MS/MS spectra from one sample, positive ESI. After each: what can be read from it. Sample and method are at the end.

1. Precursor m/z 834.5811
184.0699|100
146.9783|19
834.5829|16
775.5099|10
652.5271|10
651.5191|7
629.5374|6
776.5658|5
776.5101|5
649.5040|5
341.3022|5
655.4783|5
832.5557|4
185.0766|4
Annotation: Best ion formula, uncertain: C44H85NO11P+. This scan alone may not settle the call. tR 10.3 min.

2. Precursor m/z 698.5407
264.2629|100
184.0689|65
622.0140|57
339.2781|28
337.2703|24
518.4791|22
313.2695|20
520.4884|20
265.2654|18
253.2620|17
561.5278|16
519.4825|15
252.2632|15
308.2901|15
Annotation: Neutral losses: C6H12O6 to 518.4791. tR 11.1 min.

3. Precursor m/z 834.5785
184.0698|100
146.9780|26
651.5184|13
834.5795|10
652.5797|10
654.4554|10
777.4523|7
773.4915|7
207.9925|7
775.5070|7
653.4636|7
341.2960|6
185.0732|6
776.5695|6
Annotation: Best ion formula, uncertain: C44H85NO11P+. This scan alone may not settle the call. tR 10.0 min.

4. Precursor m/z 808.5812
146.9810|100 "C2H5NaO4P+"
808.5806|68 "C44H84NNaO8P+ (precursor)"
625.5150|46
184.0729|42
749.5058|40 "C41H75NaO8P+"
626.5173|23
603.5320|22
750.5106|18
604.5358|9
627.4567|8
751.5132|6
751.4493|5
627.5214|5
465.2359|4
Annotation: The ion is C44H84NNaO8P+. (p = 0.95). tR 9.4 min.

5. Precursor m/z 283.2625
149.1315|100 "C11H17+"
107.0855|72 "C8H11+"
121.1005|58 "C9H13+"
91.0525|55 "C7H7+"
135.1166|47 "C10H15+"
95.0860|42 "C7H11+"
163.1472|39
125.0931|31
139.1131|31
177.1621|30
109.1000|29 "C8H13+"
167.1432|24 "C11H19O+"
136.1226|24
153.1275|24 "C10H17O+"
Annotation: C18H35O2+; most likely C18H34O2 as [M+H]+. No structure assigned. This scan alone may not settle the call. (p = 0.81). tR 9.4 min.

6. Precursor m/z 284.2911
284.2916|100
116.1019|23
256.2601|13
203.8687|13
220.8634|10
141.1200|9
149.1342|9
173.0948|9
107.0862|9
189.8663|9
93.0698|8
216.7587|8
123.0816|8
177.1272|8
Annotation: Best ion formula, uncertain: C18H38NO+. This scan alone may not settle the call. tR 9.0 min.

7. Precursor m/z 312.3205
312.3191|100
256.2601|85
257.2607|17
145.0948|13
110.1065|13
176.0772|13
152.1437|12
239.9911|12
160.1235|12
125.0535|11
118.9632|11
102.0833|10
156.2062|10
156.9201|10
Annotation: Unknown. tR 9.9 min.

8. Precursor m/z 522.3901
350.3775|100 "C24H48N+"
184.0725|47
368.3864|39 "C24H50NO+"
448.3484|24 "C24H51NO4P+"
522.3909|23 "C27H57NO6P+ (precursor)"
351.3791|17
155.0101|14 "C3H8O5P+"
341.3063|14
369.3897|13
504.3844|12
104.1086|10
350.4268|8
98.9834|7 "H4O4P+"
519.3573|7
Annotation: Tentatively the lipid LPE O-22:1 (C27H56NO6P, [M+H]+). (p = 0.59). tR 8.9 min.

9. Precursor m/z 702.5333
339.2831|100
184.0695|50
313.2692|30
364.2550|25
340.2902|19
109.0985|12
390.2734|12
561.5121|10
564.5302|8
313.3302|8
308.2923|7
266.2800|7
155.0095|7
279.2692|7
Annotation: Best ion formula, uncertain: C39H77NO7P+. This scan alone may not settle the call. tR 8.7 min.

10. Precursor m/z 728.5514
339.2852|100 "C21H39O3+"
337.2718|95 "C21H37O3+"
184.0716|35
340.2877|30
392.2904|24
135.1155|21 "C10H15+"
294.3123|21 "C20H40N+"
338.2735|17
587.5412|15 "C39H71O3+"
390.2710|15 "C20H41NO4P+"
263.2352|12 "C18H31O+"
265.2549|12
292.2944|12
591.5313|11 "C38H71O4+"
Annotation: C41H79NO7P+; most likely C41H78NO7P as [M+H]+. No structure assigned. This scan alone may not settle the call. (p = 0.87). tR 9.3 min.

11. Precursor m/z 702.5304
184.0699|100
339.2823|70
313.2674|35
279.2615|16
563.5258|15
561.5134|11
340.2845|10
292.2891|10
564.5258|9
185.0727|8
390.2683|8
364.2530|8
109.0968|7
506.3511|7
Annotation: Neutral losses: C2H8NO4P to 561.5134. tR 10.3 min.

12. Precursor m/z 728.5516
337.2701|100 "C21H37O3+"
542.4852|90 "C36H64NO2+"
666.4744|57
184.0707|47
667.4778|46
543.4899|43
339.2846|40 "C21H39O3+"
725.5480|35
146.9801|34
338.2732|25
726.5515|23
392.2870|23 "C20H43NO4P+"
544.4893|13
294.3106|12 "C20H40N+"
Annotation: The ion is C41H79NO7P+. Class: Glycerophospholipids. This scan alone may not settle the call. (p = 0.98). tR 10.8 min.

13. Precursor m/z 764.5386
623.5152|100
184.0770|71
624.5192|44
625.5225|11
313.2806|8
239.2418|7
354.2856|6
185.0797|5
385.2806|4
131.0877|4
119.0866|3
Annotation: Best ion formula, uncertain: C40H79NO10P+. The call may need more than this one scan. (p = 0.63). tR 11.9 min.

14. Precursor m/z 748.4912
385.2549|100
184.0637|85
605.5205|52
386.2581|38
364.2416|30
606.5212|29 "C41H68NO2+"
279.2541|16
266.2699|12
607.5223|11
308.2763|11
147.1068|9
365.2454|9
159.1078|7
131.0791|7
Annotation: Best ion formula, uncertain: C42H71NO8P+. (p = 0.50). tR 12.2 min.

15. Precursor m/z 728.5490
339.2853|100 "C21H39O3+"
337.2668|48
184.0698|33
338.2724|23
340.2881|20
265.2470|13
392.2865|11 "C20H43NO4P+"
339.3276|11 "C22H43O2+"
95.0849|8 "C7H11+"
391.2715|8
307.2981|8 "C21H39O+"
390.2736|8
287.2677|8
467.3518|8
Annotation: The ion is C41H79NO7P+. This scan alone may not settle the call. (p = 0.91). tR 8.8 min.

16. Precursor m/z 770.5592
184.0703|100
629.5385|33
204.0823|31
264.2629|22
630.5411|22 "C40H72NO4+"
185.0724|18
138.0518|17
627.5246|12
538.5037|11
186.0735|10
168.0632|9 "C8H10NO3+"
124.9978|8 "C2H6O4P+"
121.0976|7
341.3041|7 "C21H41O3+"
Annotation: Best ion formula, uncertain: C43H81NO8P+. (p = 0.59). tR 9.3 min.

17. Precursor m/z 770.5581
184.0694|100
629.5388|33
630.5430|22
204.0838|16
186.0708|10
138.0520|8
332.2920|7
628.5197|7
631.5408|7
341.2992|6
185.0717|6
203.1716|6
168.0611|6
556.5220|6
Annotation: Best ion formula, uncertain: C43H81NO8P+. This scan alone may not settle the call. tR 9.5 min.

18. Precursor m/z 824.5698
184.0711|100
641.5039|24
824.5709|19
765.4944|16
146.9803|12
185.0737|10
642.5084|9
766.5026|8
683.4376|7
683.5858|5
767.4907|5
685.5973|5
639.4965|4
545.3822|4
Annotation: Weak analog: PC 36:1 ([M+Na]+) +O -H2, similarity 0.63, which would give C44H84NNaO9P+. Neutral losses: C3H9N to 765.4944. tR 11.0 min.

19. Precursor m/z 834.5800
184.0699|100
146.9783|13
834.5784|11 "C44H85NO11P+ (precursor)"
651.5282|8
775.5159|7 "C41H76O11P+"
185.0714|7
629.5416|7
776.5116|7
652.5258|6
652.5867|6 "C40H78NO5+"
649.5059|4
650.5189|4
502.3168|3
800.5403|3
Annotation: Tentatively the lipid PC 36:2;O3 (C44H84NO11P, [M+H]+). This scan alone may not settle the call. (p = 0.70). tR 10.0 min.

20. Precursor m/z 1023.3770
204.0843|100 "C8H14NO5+"
350.1387|39
126.0538|32 "C6H8NO2+"
205.0892|27
186.0732|26 "C8H12NO4+"
366.1347|24
144.0622|14
138.0521|13
168.0646|9 "C8H10NO3+"
184.0723|9
367.1424|7
528.1845|7
782.5544|7
569.2181|6
Annotation: Best ion formula, uncertain: C40H67N2O28+. (p = 0.59). tR 8.9 min.

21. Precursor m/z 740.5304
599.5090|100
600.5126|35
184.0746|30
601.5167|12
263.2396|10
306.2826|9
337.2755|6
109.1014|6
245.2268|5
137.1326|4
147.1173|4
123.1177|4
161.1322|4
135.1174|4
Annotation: Neutral losses: C2H8NO4P to 599.5090. By mass alone: 109.1014 C8H13+. tR 11.7 min.

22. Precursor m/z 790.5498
184.0754|100
649.5267|68
650.5294|33
605.5554|7 "C36H78O4P+"
651.5324|7
185.0781|7
339.2922|6
265.2557|5
354.2840|4
606.5595|3
Annotation: Best ion formula, uncertain: C42H81NO10P+. (p = 0.59). tR 12.1 min.

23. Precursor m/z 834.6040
184.0744|100
146.9820|65 "C4H4O4P+"
834.6019|49 "C48H85NO8P+ (precursor)"
651.5383|35
775.5341|30
652.5402|17
629.5539|13
776.5359|12
185.0766|10
652.6082|10
630.5554|8
774.5814|8
649.5231|8
776.5886|8 "C46H83NO6P+"
Annotation: Tentatively the lipid PC 40:6 (C48H84NO8P, [M+H]+). This scan alone may not settle the call. (p = 0.65). tR 10.8 min.

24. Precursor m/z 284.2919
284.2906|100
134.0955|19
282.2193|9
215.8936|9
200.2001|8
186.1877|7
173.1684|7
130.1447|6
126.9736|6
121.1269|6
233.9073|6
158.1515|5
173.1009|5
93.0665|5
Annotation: Best ion formula, uncertain: C18H38NO+. This scan alone may not settle the call. tR 9.2 min.

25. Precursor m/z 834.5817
184.0704|100
146.9791|25
834.5835|17 "C44H85NO11P+ (precursor)"
651.5228|13
775.5135|12 "C41H76O11P+"
652.5313|8
832.5734|6
629.5383|6
649.5051|6 "C39H69O7+"
776.5815|6
776.5163|5
652.5865|5 "C40H78NO5+"
185.0728|5
341.2996|4 "C21H41O3+"
Annotation: Tentatively the lipid PC 36:2;O3 (C44H84NO11P, [M+H]+). This scan alone may not settle the call. (p = 0.70). tR 10.2 min.

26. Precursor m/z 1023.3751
204.0844|100 "C8H14NO5+"
186.0728|54
366.1331|43 "C21H20NO5+"
350.1404|27
168.0625|13
138.0522|11
144.0621|9
367.1569|9 "C15H27O10+"
184.0691|9
351.1379|8
512.1909|8
127.0630|8
502.3177|8
280.1120|7 "C21H14N+"
Annotation: Best ion formula, uncertain: C40H67N2O28+. (p = 0.59). tR 9.0 min.

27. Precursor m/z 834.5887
184.0730|100
834.5948|13 "C48H85NO8P+ (precursor)"
146.9803|11
651.5335|8
775.5221|7 "C45H76O8P+"
649.5103|5
185.0773|4
124.9977|4
776.5234|4
341.3056|3
832.5765|3
Annotation: Best ion formula, uncertain: C48H85NO8P+. (p = 0.59). tR 10.2 min.

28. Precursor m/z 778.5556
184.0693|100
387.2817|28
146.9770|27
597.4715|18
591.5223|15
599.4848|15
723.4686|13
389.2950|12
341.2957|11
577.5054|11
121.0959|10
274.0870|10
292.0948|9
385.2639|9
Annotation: Best ion formula, uncertain: C41H81NO10P+. tR 9.9 min.

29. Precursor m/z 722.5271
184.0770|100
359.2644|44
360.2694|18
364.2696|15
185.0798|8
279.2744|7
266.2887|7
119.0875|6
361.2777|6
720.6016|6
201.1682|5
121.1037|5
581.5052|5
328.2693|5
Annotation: Best ion formula, uncertain: C38H77NO9P+. tR 11.9 min.

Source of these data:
Species: Homo sapiens
Instrument: maXis
Preparation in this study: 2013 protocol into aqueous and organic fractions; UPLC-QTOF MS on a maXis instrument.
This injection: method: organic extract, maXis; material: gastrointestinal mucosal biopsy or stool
Dataset: Human dataset
Repository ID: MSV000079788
